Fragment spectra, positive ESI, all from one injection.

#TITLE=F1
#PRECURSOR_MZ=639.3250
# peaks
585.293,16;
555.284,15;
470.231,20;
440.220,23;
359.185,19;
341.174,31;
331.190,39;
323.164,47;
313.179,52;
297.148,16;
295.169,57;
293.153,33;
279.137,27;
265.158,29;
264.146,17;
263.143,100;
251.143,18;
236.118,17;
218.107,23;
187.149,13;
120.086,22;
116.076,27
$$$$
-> Tentative composition C30H47N4O11+. Estimated probability 0.64. RT = 215 s.
Possible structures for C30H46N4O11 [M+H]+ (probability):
  CC(C)CC(NC(=O)C(NCC(=O)C(O)C(O)C(O)CO)C(C)O)C(=O)NC(Cc1ccccc1)C(=O)N1CCCC1C(=O)O (in silico) (0.14)
  something else (0.86)
Peak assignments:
  187.149: C14H19+
  218.107: C12H14N2O2+•
  236.118: C12H16N2O3+•
  251.143: C16H17N3+•
  263.143: C17H17N3+•
  265.158: C17H19N3+•
  295.169: C15H23N2O4+
  313.179: C15H25N2O5+
  331.190: C15H27N2O6+
  341.174: C16H25N2O6+
  359.185: C16H27N2O7+

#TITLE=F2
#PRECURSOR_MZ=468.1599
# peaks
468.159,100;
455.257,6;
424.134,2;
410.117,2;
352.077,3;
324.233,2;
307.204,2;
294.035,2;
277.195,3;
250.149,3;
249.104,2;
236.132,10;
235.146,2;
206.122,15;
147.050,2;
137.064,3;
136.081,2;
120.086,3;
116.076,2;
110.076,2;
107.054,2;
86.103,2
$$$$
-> No confident formula. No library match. RT = 212 s

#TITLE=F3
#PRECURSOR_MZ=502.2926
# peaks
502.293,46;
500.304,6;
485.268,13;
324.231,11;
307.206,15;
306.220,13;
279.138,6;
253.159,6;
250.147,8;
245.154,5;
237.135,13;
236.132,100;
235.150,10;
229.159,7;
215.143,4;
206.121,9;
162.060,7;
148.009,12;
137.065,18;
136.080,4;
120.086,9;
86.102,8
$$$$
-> Tentative composition C27H40N3O6+. Estimated probability 0.60. RT = 213 s.
Possible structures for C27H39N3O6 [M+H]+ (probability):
  COc1cc(CCC(=O)NCCCN(CCCCN)C(=O)CCc2ccc(O)c(OC)c2)ccc1O (in silico) (0.09)
  COc1cc(CCC(=O)NCCCCNCCCNC(=O)CCc2ccc(O)c(OC)c2)ccc1O (in silico) (0.04)
  something else (0.87)
Peak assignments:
  215.143: C15H19O+
  235.150: C18H19+
  236.132: C16H16N2+•
  250.147: C14H20NO3+
  306.220: C17H28N3O2+
  324.231: C17H30N3O3+
  485.268: C27H37N2O6+ (loss of NH3)
  502.293: C27H40N3O6+ precursor

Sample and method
Species: Mus musculus
Instrument: impact
Study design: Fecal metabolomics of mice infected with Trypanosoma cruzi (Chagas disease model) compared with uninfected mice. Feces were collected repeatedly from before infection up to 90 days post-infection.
Latitude and longitude as deposited: 32.84 N, 117.26 W
Health: Chagas disease (infected)
Material: feces
Method: LC-MS C18 positive ESI, maXis Impact
Infection phase: post
Time: day 21 post-infection
Extract: 50% methanol
Treatment: Trypanosoma cruzi infection (CL+Luc)
MassIVE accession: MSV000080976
